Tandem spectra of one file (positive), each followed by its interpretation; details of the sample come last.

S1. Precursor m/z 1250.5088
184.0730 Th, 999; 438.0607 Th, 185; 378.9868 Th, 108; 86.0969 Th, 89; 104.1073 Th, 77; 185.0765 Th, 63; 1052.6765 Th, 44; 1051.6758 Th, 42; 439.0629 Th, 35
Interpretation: Low-mass fragments fit 104.1073 C5H14NO+, 86.0969 C5H12N+. Retention time: 833 s. Energy setting: 25.

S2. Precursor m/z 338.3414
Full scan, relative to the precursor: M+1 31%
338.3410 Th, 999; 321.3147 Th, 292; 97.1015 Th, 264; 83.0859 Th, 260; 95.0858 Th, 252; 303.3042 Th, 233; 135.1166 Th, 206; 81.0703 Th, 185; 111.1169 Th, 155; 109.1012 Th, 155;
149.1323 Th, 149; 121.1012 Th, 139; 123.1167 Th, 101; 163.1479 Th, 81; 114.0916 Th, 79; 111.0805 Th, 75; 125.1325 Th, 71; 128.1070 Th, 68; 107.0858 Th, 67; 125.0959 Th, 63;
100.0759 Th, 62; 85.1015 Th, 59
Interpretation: Likely formula C22H43NO ([M+H]+, ion C22H44NO+). (p = 0.98). Retention time: 836 s. Energy setting: 25.
Peaks: 81.0703: C6H9+ | 83.0859: C6H11+ | 85.1015: C6H13+ | 95.0858: C7H11+ | 97.1015: C7H13+ | 100.0759: C5H10NO+ | 107.0858: C8H11+ | 109.1012: C8H13+ | 111.0805: C7H11O+ | 111.1169: C8H15+ | 114.0916: C6H12NO+ | 121.1012: C9H13+ | 123.1167: C9H15+ | 125.0959: C8H13O+ | 125.1325: C9H17+ | 128.1070: C7H14NO+ | 135.1166: C10H15+ | 149.1323: C11H17+ (C11H27NO lost) | 163.1479: C12H19+ (C10H25NO lost) | 303.3042: C22H39+ (H2O + NH3 lost) | 321.3147: C22H41O+ (NH3 lost) | 338.3410: C22H44NO+ (precursor)

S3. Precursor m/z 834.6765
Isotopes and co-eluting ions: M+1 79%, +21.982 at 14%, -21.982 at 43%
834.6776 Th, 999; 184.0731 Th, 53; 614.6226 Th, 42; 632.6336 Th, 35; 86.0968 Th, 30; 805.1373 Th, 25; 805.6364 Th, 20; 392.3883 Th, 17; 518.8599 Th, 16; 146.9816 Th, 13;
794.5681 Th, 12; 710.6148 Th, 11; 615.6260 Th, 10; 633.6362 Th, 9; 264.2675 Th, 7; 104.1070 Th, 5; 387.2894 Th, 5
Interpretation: Low-mass fragments fit 104.1070 C5H14NO+, 86.0968 C5H12N+. Retention time: 838 s. Energy setting: 25.

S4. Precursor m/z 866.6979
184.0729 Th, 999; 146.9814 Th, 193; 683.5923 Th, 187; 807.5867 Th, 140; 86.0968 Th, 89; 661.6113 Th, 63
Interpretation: Best ion formula, uncertain: C51H97NO7P+. This ion alone may not settle the call. (p = 0.65) The spectrum may be mixed. Retention time: 841 s. Energy setting: 25.
Peaks: 86.0968: C5H12N+ | 184.0729: C5H15NO4P+

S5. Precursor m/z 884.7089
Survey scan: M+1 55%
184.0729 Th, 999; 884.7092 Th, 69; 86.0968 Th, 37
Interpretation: Likely formula C51H98NO8P ([M+H]+, ion C51H99NO8P+). Class: Glycerophospholipids. (p = 0.88). Retention time: 854 s. Energy setting: 25.
Peaks: 184.0729: C5H15NO4P+ | 884.7092: C51H99NO8P+ (precursor)

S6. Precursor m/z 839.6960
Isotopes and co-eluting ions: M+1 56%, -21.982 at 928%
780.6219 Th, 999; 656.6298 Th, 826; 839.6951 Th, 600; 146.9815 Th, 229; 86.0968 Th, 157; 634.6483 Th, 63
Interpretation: Best ion formula, uncertain: C47H97N2NaO6P+. Retention time: 854 s. Energy setting: 25.

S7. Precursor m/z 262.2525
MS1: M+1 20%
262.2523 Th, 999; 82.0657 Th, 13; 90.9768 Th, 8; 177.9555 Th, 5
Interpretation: The ion is C18H32N+. A better scan would help confirm this. Retention time: 859 s. Energy setting: 25.

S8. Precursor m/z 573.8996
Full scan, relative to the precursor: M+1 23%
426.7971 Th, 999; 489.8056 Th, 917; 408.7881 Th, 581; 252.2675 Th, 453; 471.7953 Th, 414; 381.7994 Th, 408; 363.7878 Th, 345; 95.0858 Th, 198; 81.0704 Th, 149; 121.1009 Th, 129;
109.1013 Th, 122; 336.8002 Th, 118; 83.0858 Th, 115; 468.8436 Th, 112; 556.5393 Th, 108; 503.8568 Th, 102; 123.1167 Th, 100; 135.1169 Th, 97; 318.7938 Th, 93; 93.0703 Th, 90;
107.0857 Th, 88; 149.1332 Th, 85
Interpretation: Reads as inorganic or metal-containing ion. (p = 0.80). Retention time: 860 s. Energy setting: 25.

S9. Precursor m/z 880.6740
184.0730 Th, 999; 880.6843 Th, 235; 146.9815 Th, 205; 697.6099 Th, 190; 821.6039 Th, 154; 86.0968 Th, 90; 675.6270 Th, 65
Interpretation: Best ion formula, uncertain: C49H96NNaO8P+. This ion alone may not settle the call. (p = 0.73) The spectrum may be mixed. Retention time: 861 s. Energy setting: 25.
Peaks: 86.0968: C5H12N+ | 146.9815: C2H5NaO4P+ | 697.6099: C44H82NaO4+ (C5H14NO4P lost) | 821.6039: C46H87NaO8P+ (C3H9N lost) | 880.6843: C49H96NNaO8P+ (precursor)

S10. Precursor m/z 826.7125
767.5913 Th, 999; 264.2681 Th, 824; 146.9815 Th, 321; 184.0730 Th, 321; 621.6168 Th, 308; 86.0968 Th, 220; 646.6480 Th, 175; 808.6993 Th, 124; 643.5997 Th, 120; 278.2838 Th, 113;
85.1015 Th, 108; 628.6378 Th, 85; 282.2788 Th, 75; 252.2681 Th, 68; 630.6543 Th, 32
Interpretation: Low-mass fragments fit 86.0968 C5H12N+, 85.1015 C6H13+. The spectrum may be mixed. Retention time: 866 s. Energy setting: 25.

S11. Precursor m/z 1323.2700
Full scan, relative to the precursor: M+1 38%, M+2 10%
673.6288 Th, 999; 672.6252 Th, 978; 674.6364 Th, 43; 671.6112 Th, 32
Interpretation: Best ion formula, uncertain: C84H166N2NaO6+. What was isolated is the M+1 isotope of that ion. Retention time: 867 s. Energy setting: 25.

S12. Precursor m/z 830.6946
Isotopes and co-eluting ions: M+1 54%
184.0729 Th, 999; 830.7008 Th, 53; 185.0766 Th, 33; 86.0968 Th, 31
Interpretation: Likely the lipid PC O-40:1 (C48H96NO7P, [M+H]+). (p = 0.88). Retention time: 867 s. Energy setting: 25.
Peaks: 184.0729: C5H15NO4P+ | 830.7008: C48H97NO7P+ (precursor)

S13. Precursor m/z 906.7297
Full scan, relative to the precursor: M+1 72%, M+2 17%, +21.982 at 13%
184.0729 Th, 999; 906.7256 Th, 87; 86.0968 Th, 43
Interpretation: Likely formula C54H100NO7P ([M+H]+, ion C54H101NO7P+). (p = 0.83). Retention time: 869 s. Energy setting: 25.
Peaks: 86.0968: C5H12N+ | 184.0729: C5H15NO4P+ | 906.7256: C54H101NO7P+ (precursor)

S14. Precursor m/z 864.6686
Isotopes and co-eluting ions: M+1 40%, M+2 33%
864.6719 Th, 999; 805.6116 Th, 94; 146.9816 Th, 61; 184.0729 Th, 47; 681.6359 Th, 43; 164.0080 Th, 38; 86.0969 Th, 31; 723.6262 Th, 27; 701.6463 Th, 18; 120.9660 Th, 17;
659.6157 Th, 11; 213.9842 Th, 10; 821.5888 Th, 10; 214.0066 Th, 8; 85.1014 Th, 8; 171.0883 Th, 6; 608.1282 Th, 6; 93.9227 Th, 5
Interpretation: Low-mass fragments fit 86.0969 C5H12N+, 85.1014 C6H13+. Retention time: 870 s. Energy setting: 25.

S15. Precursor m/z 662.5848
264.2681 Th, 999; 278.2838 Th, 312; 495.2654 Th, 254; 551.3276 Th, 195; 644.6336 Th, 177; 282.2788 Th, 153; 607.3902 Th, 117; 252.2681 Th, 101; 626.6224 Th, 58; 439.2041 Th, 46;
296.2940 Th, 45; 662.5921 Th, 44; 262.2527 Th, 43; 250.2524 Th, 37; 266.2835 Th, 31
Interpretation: A weak lead: Cer 40:0;O2, C40H81NO3, [M+K]+. This ion alone may not settle the call. (p = 0.61) The spectrum may be mixed. Retention time: 871 s. Energy setting: 25.
Peaks: 252.2681: C17H34N+ | 262.2527: C18H32N+ | 264.2681: C18H34N+ | 278.2838: C19H36N+ | 282.2788: C18H36NO+ | 662.5921: C40H81KNO3+ (precursor)

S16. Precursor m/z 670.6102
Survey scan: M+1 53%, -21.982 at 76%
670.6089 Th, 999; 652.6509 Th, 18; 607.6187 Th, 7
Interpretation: The ion is C42H81NNaO3+. This ion alone may not settle the call. Retention time: 872 s. Energy setting: 25.

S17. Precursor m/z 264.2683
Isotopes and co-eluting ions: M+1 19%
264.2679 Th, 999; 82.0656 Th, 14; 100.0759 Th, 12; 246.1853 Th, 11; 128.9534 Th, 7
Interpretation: The ion is C18H34N+. A better scan would help confirm this. Retention time: 874 s. Energy setting: 25.

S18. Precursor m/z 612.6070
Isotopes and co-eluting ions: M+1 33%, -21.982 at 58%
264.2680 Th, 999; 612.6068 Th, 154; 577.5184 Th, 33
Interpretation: Best ion formula, uncertain: C42H78NO+. This ion alone may not settle the call. (p = 0.83). Retention time: 899 s. Energy setting: 25.
Peaks: 264.2680: C18H34N+ | 612.6068: C42H78NO+ (precursor)

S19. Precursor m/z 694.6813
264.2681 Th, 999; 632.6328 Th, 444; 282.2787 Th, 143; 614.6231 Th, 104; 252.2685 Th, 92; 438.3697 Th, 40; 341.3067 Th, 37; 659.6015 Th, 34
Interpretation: Ranked ion formulas (unconfirmed): C43H88N3O3+ 0.71. If right, neutral C43H87N3O3, [M+H]+. Under C43H88N3O3+: fragment formulas: 632.6328 C42H82NO2+, 614.6231 C42H80NO+, 282.2787 C18H36NO+, 264.2681 C18H34N+, 252.2685 C17H34N+. Retention time: 903 s. Energy setting: 25.

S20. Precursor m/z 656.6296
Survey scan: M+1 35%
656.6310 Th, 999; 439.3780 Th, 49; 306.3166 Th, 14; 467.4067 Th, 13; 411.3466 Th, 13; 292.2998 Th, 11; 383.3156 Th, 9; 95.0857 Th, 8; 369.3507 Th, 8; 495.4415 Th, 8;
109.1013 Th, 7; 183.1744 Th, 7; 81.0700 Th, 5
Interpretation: The ion is C42H83NNaO2+. This ion alone may not settle the call. Retention time: 906 s. Energy setting: 25.

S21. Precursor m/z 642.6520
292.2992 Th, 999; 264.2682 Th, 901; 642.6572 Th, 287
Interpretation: Best ion formula, uncertain: C44H84NO+. This ion alone may not settle the call. (p = 0.72). Retention time: 910 s. Energy setting: 25.
Peaks: 264.2682: C18H34N+ | 292.2992: C20H38N+ | 642.6572: C44H84NO+ (precursor)

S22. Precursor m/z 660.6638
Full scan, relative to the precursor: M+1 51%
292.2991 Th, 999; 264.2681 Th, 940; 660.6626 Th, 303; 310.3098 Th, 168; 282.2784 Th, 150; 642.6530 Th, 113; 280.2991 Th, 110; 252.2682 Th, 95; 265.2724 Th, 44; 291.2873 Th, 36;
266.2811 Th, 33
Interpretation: The ion is C44H86NO2+. Retention time: 910 s. Energy setting: 25.

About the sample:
Source: Homo sapiens
Acquired on: ABI Sciex 6600 TripleTOF
Strain: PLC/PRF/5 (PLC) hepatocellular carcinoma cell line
Genotype: circLARP2 knockout
Material: Cultured cells
Run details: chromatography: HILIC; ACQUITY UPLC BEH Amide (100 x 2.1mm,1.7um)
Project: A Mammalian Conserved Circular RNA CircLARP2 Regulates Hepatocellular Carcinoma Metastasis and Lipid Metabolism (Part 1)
